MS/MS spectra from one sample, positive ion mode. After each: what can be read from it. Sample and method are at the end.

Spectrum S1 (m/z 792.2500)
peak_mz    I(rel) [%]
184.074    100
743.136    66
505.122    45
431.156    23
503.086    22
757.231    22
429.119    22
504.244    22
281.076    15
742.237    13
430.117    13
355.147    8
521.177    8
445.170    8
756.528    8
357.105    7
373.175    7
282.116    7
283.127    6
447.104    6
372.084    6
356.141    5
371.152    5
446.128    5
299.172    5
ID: Reads as siloxane background ion. This scan alone may not settle the call. RT = 17.0 min

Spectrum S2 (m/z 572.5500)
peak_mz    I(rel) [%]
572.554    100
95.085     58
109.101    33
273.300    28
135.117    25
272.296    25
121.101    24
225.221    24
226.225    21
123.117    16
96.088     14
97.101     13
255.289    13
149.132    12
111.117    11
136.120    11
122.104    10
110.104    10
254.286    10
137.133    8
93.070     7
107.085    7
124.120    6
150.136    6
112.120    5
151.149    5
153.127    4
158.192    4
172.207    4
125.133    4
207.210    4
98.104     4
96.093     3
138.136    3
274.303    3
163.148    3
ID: Low-mass fragments fit 163.148 C12H19+, 153.127 C10H17O+, 151.149 C11H19+, 149.132 C11H17+, 137.133 C10H17+, 135.117 C10H15+, 125.133 C9H17+, 123.117 C9H15+, 121.101 C9H13+, 111.117 C8H15+, 109.101 C8H13+, 107.085 C8H11+, 97.101 C7H13+, 95.085 C7H11+, 93.070 C7H9+. RT = 16.0 min

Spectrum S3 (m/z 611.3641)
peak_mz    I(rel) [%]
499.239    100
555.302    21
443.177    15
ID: Ion formula probably C40H52O3P+. Likely class: Benzene and substituted derivatives. RT = 16.3 min.
Chance of each structure for C40H51O3P [M+H]+: CC(C)(C)c1ccc(OP(Oc2ccc(-c3ccccc3)cc2)Oc2ccc(C(C)(C)C)cc2C(C)(C)C)c(C(C)(C)C)c1 (in silico): 0.10; other: 0.90
Peak assignments: 443.177 C28H28O3P+ (loss of C12H24); 499.239 C32H36O3P+ (loss of C8H16); 555.302 C36H44O3P+ (loss of C4H8)

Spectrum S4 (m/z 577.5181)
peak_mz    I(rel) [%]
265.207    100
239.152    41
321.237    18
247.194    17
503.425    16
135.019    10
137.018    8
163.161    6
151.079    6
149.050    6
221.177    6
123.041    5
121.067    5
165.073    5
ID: Ion formula C37H69O4+; adduct and structure open. This scan alone may not settle the call. Much of the strong signal is not assigned to this ion. RT = 16.6 min

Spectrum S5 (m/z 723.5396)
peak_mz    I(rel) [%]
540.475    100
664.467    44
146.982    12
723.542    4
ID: A weak lead: SM 34:2;O2, C39H77N2O6P, [M+Na]+. RT = 16.4 min.
Peak assignments: 146.982 C2H5NaO4P+; 540.475 C34H63NNaO2+ (loss of C5H14NO4P); 664.467 C36H68NNaO6P+ (loss of C3H9N); 723.542 C39H77N2NaO6P+ precursor

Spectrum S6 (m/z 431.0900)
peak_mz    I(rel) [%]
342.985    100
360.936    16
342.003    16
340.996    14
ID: Reads as inorganic or metal-containing ion. RT = 16.2 min

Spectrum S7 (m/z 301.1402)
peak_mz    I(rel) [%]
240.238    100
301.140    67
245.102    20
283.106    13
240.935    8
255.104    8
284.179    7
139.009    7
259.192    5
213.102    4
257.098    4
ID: Ion formula C16H22NaO4+; adduct and structure open. Another ion of the same compound would help confirm this. RT = 16.9 min

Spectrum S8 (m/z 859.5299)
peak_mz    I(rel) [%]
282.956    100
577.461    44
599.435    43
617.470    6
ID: Ion formula probably C43H81NaO13P+. This scan alone may not settle the call. RT = 16.7 min

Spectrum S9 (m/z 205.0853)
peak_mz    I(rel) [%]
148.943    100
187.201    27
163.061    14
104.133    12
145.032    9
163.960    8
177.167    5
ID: Ion formula probably C12H13O3+. This scan alone may not settle the call. Much of the strong signal is not assigned to this ion. RT = 16.9 min

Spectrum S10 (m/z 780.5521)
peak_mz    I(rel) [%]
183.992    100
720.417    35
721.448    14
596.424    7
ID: Ion formula probably C44H79NO8P+. RT = 17.1 min.
Peak assignments: 183.992 C7H5O4P+•

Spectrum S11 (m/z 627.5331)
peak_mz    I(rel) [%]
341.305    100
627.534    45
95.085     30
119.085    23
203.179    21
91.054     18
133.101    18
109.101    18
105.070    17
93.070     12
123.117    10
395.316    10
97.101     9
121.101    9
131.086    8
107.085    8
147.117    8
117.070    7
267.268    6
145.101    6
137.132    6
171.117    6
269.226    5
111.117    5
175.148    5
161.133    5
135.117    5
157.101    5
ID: Ion formula probably C41H71O4+. RT = 16.9 min.
Peak assignments: 91.054 C7H7+; 93.070 C7H9+; 95.085 C7H11+; 97.101 C7H13+; 105.070 C8H9+; 107.085 C8H11+; 109.101 C8H13+; 111.117 C8H15+; 117.070 C9H9+; 119.085 C9H11+; 121.101 C9H13+; 123.117 C9H15+; 131.086 C10H11+; 133.101 C10H13+; 135.117 C10H15+; 137.132 C10H17+; 145.101 C11H13+; 147.117 C11H15+; 157.101 C12H13+; 161.133 C12H17+; 171.117 C13H15+; 175.148 C13H19+; 203.179 C15H23+; 267.268 C18H35O+; 269.226 C20H29+; 341.305 C21H41O3+; 395.316 C24H43O4+; 627.534 C41H71O4+ precursor

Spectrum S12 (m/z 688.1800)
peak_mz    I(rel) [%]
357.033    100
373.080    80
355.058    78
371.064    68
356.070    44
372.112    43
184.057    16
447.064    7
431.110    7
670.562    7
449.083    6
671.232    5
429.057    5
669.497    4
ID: Reads as siloxane background ion. This scan alone may not settle the call. RT = 16.0 min

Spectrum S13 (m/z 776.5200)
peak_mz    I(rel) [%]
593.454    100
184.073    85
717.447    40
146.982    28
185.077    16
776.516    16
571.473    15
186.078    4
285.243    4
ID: A weak lead: PC 34:4, C42H76NO8P, [M+Na]+. RT = 16.5 min.
Peak assignments: 146.982 C2H5NaO4P+; 285.243 C17H33O3+; 571.473 C37H63O4+; 717.447 C39H67NaO8P+ (loss of C3H9N); 776.516 C42H76NNaO8P+ precursor

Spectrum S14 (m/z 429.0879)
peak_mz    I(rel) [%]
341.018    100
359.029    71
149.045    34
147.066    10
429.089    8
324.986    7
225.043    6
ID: Reads as siloxane background ion. RT = 16.1 min

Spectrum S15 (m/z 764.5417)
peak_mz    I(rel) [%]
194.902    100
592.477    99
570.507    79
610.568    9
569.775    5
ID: Ion formula probably C40H79NO10P+. This scan alone may not settle the call. RT = 16.0 min

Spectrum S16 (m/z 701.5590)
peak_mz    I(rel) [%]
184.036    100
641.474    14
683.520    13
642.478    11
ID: Ion formula probably C39H78N2O6P+. This scan alone may not settle the call. RT = 16.8 min.
Peak assignments: 184.036 C4H11NO5P+

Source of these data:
Sample origin: Homo sapiens
MS platform: LTQ Velos ETD
Clinical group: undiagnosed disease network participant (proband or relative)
Method: LC-MS/MS lipidomics, positive mode
Material: blood plasma
Project: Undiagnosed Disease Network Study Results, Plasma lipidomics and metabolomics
